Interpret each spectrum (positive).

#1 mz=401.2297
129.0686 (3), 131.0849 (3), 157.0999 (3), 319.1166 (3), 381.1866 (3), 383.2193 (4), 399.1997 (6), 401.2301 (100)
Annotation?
Ion formula probably C22H34NaO5+. Confidence 0.72. RT = 5.6 min.
Candidates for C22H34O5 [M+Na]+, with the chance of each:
- 17-F4-NeuroP, CCC=CCC(O)C=CC1C(O)CC(O)C1CC=CCC=CCCC(=O)O, p=0.13
- 14-epi-14-F4t-NeuroP, CCC=CCC=CCC(O)C=CC1C(O)CC(O)C1CC=CCCC(=O)O, p=0.07
- 7-F4t-NeuroP, CCC=CCC=CCC1C(O)CC(O)C1C=CC(O)CC=CCCC(=O)O, p=0.05
- 11-F4-NeuroP, CCC=CCC=CCC=CCC(O)C=CC1C(O)CC(O)C1CCC(=O)O, p=0.03
- other, p=0.72
Assigned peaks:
- m/z 401.2301 precursor
- m/z 383.2193 C22H32NaO4+ (H2O lost)
- m/z 157.0999 C12H13+
- m/z 131.0849 C10H11+
- m/z 129.0686 C10H9+

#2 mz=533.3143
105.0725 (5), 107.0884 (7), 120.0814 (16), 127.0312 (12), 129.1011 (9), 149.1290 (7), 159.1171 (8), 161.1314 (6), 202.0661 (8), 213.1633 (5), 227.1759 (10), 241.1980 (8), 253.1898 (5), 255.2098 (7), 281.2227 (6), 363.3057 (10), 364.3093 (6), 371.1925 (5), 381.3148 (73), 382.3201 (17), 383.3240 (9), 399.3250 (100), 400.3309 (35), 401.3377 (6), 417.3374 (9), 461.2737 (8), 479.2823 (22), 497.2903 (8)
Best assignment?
Neutral losses: 3 H2O to 479.2823. Small ions: 159.1171 C12H15+, 120.0814 C8H10N+. Commonly read as 120.0814 (phenylalanine immonium), though other structures fit. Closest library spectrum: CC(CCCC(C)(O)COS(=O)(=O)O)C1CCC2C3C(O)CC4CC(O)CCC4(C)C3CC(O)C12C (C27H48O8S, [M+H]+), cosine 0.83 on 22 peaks; too weak to name it. RT = 5.5 min

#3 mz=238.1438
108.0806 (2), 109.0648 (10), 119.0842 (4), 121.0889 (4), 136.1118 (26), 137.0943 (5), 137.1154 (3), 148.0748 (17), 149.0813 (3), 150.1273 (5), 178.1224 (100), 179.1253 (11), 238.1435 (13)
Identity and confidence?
Likely formula C13H19NO3 ([M+H]+, ion C13H20NO3+). Confidence 0.86. RT = 5.4 min.
Assigned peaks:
- m/z 238.1435 precursor
- m/z 178.1224 C11H16NO+ (C2H4O2 lost)
- m/z 150.1273 C10H16N+ (C3H4O3 lost)
- m/z 148.0748 C9H10NO+ (C4H10O2 lost)
- m/z 136.1118 C9H14N+
- m/z 109.0648 C7H9O+

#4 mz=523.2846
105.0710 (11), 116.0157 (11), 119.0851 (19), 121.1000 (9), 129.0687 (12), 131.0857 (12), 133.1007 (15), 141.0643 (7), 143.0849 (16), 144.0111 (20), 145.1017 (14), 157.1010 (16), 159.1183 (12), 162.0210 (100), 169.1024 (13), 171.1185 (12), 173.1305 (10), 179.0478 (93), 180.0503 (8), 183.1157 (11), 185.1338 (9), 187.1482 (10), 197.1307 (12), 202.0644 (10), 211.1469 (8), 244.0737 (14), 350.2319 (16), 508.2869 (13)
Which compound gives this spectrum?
Likely formula C27H42N2O6S ([M+H]+, ion C27H43N2O6S+). Class: Carboxylic acids and derivatives. Confidence 0.81. RT = 5.5 min.
Candidates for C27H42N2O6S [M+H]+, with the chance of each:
- CCCCCCCc1ccccc1CC=CC(SCC(N)C(=O)NCC(=O)O)C(O)CCCC(=O)O, p=0.16
- CCCCCCCc1ccc(CC=CC(SCC(N)C(=O)NCC(=O)O)C(O)CCCC(=O)O)cc1, p=0.14
- CCCCCCCc1cccc(CC=CC(SCC(N)C(=O)NCC(=O)O)C(O)CCCC(=O)O)c1, p=0.05
- other, p=0.65
Assigned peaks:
- m/z 350.2319 C20H32NO4+
- m/z 244.0737 C17H10NO+
- m/z 211.1469 C16H19+
- m/z 202.0644 C15H8N+
- m/z 187.1482 C14H19+
- m/z 183.1157 C14H15+
- m/z 157.1010 C12H13+
- m/z 145.1017 C11H13+
- m/z 144.0111 C5H6NO2S+
- m/z 143.0849 C11H11+
- m/z 133.1007 C10H13+
- m/z 131.0857 C10H11+
- m/z 129.0687 C10H9+
- m/z 121.1000 C9H13+
- m/z 119.0851 C9H11+
- m/z 116.0157 C4H6NOS+

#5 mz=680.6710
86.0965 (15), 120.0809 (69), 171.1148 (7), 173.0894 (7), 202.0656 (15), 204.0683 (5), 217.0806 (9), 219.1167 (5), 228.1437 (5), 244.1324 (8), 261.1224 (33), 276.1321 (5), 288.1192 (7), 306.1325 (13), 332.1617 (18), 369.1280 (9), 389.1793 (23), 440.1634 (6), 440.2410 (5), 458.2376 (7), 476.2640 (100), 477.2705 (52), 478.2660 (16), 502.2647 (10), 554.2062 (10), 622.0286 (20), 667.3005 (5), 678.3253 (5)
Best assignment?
Small ions: 120.0809 C8H10N+, 86.0965 C5H12N+. Commonly read as 120.0809 (phenylalanine immonium), 86.0965 (leucine or isoleucine immonium), though other structures fit. RT = 5.0 min

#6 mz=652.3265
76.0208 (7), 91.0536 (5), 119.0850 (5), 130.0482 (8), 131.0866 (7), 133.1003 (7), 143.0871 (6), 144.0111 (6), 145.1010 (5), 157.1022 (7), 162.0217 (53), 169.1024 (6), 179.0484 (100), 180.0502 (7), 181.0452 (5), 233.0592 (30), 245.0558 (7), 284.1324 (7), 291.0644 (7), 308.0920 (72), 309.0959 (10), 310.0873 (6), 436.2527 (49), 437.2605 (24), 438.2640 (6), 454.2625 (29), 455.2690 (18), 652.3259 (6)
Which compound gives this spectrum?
Likely formula C32H49N3O9S ([M+H]+, ion C32H50N3O9S+). Confidence 0.83. RT = 5.5 min.
Candidates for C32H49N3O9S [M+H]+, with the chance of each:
- CCC=CCC=CCC(O)C(C=CC=CC=CCCCCCC(=O)O)SCC(NC(=O)CCC(N)C(=O)O)C(=O)NCC(=O)O (in silico), p=0.11
- CCCCCCCc1ccc(CC=CC(SCC(NC(=O)CCC(N)C(=O)O)C(=O)NCC(=O)O)C(O)CCCC(=O)O)cc1, p=0.08
- CCC=CCC(=O)CC(C=CCC=CCC=CCCCCCC(=O)O)SCC(NC(=O)CCC(N)C(=O)O)C(=O)NCC(=O)O, p=0.04
- CCC=CCC=CC(CC(=O)CC=CCC=CCCCCCC(=O)O)SCC(NC(=O)CCC(N)C(=O)O)C(=O)NCC(=O)O, p=0.03
- other, p=0.74
Assigned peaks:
- m/z 652.3259 precursor
- m/z 454.2625 C24H40NO5S+
- m/z 245.0558 C12H9N2O4+
- m/z 181.0452 C4H9N2O6+
- m/z 162.0217 C5H8NO3S+
- m/z 145.1010 C11H13+
- m/z 144.0111 C5H6NO2S+
- m/z 133.1003 C10H13+
- m/z 119.0850 C9H11+
- m/z 91.0536 C7H7+
- m/z 76.0208 C2H6NS+

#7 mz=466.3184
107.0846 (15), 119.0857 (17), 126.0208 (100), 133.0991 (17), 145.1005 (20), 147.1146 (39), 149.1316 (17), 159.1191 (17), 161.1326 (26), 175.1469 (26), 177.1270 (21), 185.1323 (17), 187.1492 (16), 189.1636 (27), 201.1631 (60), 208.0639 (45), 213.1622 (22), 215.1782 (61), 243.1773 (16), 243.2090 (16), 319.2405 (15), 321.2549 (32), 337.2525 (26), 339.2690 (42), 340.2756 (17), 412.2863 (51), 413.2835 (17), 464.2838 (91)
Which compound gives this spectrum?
Ion formula probably C26H44NO6+. Confidence 0.65. RT = 5.3 min.
Assigned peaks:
- m/z 412.2863 C26H38NO3+ (3 H2O lost)
- m/z 340.2756 C24H36O+•
- m/z 339.2690 C24H35O+
- m/z 337.2525 C24H33O+
- m/z 319.2405 C24H31+
- m/z 243.2090 C18H27+
- m/z 215.1782 C16H23+
- m/z 213.1622 C16H21+
- m/z 201.1631 C15H21+
- m/z 189.1636 C14H21+
- m/z 187.1492 C14H19+
- m/z 185.1323 C14H17+
- m/z 177.1270 C12H17O+
- m/z 175.1469 C13H19+
- m/z 161.1326 C12H17+
- m/z 149.1316 C11H17+
- m/z 145.1005 C11H13+
- m/z 119.0857 C9H11+
- m/z 107.0846 C8H11+

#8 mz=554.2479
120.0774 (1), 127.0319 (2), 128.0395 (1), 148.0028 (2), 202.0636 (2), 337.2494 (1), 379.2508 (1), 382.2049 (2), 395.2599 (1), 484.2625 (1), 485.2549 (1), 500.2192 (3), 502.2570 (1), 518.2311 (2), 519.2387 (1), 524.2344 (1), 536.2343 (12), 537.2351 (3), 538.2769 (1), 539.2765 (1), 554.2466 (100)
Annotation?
Neutral losses: H2O to 536.2343, CH2O to 524.2344. RT = 4.9 min

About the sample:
Source given for the study: food metagenome
Instrument: maXis
Study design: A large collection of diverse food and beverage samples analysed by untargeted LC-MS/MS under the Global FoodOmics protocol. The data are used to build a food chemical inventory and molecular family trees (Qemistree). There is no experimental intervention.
Material: silversides 12
Method: dilution 1x
Project: GFOP - subsets - Qemistree
Keywords: food, global foodomics
